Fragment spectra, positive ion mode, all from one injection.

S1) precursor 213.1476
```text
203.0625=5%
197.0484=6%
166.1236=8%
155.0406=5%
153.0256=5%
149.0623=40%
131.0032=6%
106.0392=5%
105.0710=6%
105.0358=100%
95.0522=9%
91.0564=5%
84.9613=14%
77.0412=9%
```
Best ion formula, uncertain: C12H21O3+. This scan alone may not settle the call. Much of the strong signal is not assigned to this ion. Observed at 4.4 min.

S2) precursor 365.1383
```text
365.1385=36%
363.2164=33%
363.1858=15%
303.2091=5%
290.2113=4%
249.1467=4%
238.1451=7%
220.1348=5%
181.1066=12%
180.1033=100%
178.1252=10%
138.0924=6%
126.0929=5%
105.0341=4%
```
Best ion formula, uncertain: C20H22NaO5+. This scan alone may not settle the call. Much of the strong signal is not assigned to this ion. Observed at 4.3 min.

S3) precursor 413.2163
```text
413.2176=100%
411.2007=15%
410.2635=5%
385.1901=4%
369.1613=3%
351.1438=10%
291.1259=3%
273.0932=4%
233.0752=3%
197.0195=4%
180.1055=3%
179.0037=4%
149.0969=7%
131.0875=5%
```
Best ion formula, uncertain: C19H34NaO8+. This ion alone may not settle the call. Observed at 4.4 min.

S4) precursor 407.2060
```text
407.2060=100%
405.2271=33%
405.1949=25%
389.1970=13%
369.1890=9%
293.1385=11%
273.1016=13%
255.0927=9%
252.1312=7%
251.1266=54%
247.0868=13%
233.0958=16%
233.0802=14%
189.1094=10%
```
Best ion formula, uncertain: C20H32NaO7+. This scan alone may not settle the call. Observed at 4.2 min.

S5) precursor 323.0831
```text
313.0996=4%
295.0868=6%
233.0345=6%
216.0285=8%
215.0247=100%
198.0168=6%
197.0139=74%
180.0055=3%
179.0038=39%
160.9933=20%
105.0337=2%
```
Ranked ion formulas (unconfirmed): C13H15N4O4S+ 0.13. Observed at 4.6 min.

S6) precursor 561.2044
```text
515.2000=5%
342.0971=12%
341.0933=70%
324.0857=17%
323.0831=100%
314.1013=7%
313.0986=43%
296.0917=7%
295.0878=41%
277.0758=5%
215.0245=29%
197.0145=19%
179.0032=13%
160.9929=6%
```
Ranked ion formulas (unconfirmed): C22H33N4O13+ 0.08. Observed at 4.6 min.

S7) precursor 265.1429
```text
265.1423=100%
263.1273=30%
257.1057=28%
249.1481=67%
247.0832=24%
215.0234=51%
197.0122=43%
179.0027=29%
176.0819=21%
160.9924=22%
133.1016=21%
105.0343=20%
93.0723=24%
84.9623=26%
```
Best ion formula, uncertain: C15H21O4+. This scan alone may not settle the call. Much of the strong signal is not assigned to this ion. Observed at 4.1 min.

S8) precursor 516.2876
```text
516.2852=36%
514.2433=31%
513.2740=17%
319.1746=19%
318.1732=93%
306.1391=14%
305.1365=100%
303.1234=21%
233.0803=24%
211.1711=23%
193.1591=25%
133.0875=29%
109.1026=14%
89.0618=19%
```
Fragments with one fitting formula: 109.1026 C8H13+. Observed at 3.9 min.

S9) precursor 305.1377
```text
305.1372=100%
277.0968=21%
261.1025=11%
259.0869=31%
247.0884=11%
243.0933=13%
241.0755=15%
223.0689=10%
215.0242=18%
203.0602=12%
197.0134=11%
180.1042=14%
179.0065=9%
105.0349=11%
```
Best ion formula, uncertain: C15H22NaO5+. This scan alone may not settle the call. Much of the strong signal is not assigned to this ion. Observed at 4.0 min.

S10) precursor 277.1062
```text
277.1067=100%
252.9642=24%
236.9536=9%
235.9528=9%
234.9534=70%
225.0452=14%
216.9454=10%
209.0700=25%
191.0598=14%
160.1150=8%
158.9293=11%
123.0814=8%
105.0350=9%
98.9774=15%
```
Likely inorganic or metal-containing ion. This scan alone may not settle the call. Observed at 3.9 min.

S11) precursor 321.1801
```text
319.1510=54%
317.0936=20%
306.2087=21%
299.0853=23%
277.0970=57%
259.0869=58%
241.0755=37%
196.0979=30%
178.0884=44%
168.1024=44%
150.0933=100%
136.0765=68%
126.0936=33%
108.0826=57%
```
The ion is C17H25N2O4+. This scan alone may not settle the call. Observed at 3.9 min.

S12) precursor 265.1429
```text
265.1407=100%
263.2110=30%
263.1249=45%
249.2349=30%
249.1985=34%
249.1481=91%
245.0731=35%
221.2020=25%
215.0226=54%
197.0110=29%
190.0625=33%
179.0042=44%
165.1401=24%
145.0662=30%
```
Best ion formula, uncertain: C15H21O4+. This scan alone may not settle the call. Much of the strong signal is not assigned to this ion. Observed at 4.1 min.

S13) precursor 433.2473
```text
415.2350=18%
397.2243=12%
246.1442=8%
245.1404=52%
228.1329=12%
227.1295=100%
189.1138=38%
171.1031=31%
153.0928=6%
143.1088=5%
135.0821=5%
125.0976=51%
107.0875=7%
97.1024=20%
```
Reads as magnesium adduct ion (MgC18H39N3O5S+). Observed at 4.8 min.

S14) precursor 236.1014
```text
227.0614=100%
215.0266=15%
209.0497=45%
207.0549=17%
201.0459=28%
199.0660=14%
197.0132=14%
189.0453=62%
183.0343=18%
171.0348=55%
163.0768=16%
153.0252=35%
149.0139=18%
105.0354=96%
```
Unassigned. Observed at 4.8 min.

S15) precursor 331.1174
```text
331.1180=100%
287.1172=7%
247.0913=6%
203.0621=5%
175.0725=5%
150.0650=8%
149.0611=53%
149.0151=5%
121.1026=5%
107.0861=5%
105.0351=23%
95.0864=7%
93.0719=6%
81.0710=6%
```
Best ion formula, uncertain: C18H19O6+. Observed at 4.7 min.
Annotated peaks: 331.1180 = C18H19O6+ precursor; 149.0611 = C9H9O2+; 121.1026 = C9H13+; 107.0861 = C8H11+; 105.0351 = C7H5O+; 95.0864 = C7H11+; 93.0719 = C7H9+; 81.0710 = C6H9+

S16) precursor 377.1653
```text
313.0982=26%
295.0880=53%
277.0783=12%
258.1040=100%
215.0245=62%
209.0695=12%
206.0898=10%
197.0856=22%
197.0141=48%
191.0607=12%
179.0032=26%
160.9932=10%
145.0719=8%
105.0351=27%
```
Ranked ion formulas (unconfirmed): C18H25N4O3S+ 0.15. Observed at 4.6 min.

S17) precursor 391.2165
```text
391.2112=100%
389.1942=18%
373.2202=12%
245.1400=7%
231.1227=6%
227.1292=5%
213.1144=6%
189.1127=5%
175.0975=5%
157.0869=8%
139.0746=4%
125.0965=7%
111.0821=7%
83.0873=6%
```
Fragments with one fitting formula: 83.0873 C6H11+. Observed at 4.4 min.

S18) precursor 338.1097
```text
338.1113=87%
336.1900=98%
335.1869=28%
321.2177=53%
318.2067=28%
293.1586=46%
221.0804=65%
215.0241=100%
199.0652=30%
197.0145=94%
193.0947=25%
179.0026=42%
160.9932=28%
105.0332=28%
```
No annotation. Observed at 3.8 min.

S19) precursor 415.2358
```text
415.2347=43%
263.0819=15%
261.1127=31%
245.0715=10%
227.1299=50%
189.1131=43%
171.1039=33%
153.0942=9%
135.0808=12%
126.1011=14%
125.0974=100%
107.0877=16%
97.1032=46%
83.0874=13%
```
Best ion formula, uncertain: C21H35O8+. Observed at 4.8 min.
Annotated peaks: 415.2347 = C21H35O8+ precursor; 227.1299 = C12H19O4+; 189.1131 = C9H17O4+; 171.1039 = C9H15O3+; 135.0808 = C9H11O+; 125.0974 = C8H13O+; 97.1032 = C7H13+; 83.0874 = C6H11+

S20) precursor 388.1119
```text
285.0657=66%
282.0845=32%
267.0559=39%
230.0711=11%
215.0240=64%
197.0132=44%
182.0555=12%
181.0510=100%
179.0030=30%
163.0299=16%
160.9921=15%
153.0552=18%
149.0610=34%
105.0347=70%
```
Ranked ion formulas (unconfirmed): C19H16F2N3O4+ 0.09. Observed at 3.7 min.

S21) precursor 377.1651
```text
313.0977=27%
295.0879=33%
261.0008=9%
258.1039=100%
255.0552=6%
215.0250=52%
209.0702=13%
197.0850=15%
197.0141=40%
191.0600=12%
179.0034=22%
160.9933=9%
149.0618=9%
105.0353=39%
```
Ranked ion formulas (unconfirmed): C18H25N4O3S+ 0.11. Observed at 4.6 min.

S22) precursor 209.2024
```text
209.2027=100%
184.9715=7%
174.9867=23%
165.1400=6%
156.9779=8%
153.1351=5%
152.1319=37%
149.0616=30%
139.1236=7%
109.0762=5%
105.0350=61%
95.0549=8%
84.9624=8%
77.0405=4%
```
Best ion formula, uncertain: C13H25N2+. Observed at 4.4 min.

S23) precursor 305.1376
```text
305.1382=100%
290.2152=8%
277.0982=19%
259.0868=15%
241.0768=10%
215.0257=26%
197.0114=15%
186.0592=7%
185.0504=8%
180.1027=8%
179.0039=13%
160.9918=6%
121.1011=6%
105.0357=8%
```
Not annotated. Observed at 4.0 min.

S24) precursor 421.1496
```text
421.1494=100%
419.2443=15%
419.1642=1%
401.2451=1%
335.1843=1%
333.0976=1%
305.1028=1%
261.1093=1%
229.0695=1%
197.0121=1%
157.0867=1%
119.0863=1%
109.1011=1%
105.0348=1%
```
The ion is C19H26NaO9+. This ion alone may not settle the call. Observed at 4.5 min.

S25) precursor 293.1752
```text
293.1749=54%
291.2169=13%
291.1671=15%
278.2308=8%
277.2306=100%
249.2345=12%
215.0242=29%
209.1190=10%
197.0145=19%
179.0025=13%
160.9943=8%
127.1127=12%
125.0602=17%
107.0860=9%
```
No confident match or formula. Observed at 4.3 min.

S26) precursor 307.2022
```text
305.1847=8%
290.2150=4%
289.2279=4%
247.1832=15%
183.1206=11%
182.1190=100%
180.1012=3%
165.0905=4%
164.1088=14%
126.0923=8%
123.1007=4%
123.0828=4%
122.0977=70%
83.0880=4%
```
Best ion formula, uncertain: C17H27N2O3+. Observed at 4.3 min.
Annotated peaks: 247.1832 = C15H23N2O+; 182.1190 = C10H16NO2+; 164.1088 = C10H14NO+; 126.0923 = C7H12NO+; 122.0977 = C8H12N+

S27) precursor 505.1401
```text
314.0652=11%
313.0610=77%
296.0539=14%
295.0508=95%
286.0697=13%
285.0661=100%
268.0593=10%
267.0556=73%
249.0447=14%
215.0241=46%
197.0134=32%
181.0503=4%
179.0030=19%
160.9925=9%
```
Ranked ion formulas (unconfirmed): C22H25N4O8S+ 0.11. Observed at 3.7 min.

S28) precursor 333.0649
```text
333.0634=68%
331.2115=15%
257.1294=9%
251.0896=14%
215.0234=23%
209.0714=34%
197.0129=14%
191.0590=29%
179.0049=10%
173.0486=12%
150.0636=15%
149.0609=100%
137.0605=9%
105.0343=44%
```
Likely inorganic or metal-containing ion. This scan alone may not settle the call. Observed at 3.8 min.

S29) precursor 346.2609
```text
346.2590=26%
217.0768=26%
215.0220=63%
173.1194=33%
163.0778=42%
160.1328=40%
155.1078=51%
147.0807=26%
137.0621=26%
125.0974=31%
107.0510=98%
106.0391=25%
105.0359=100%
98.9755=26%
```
The ion is C18H36NO5+. This scan alone may not settle the call. Much of the strong signal is not assigned to this ion. Observed at 4.1 min.

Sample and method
Organism or sample type: Homo sapiens
Mass spectrometer: impact
This injection: method: C18 reverse phase, positive ESI, Bruker Maxis Impact; extract: methanol-water (1:1); clinical group: healthy; material: feces
Data set: SEED Grants - - Fecal
MassIVE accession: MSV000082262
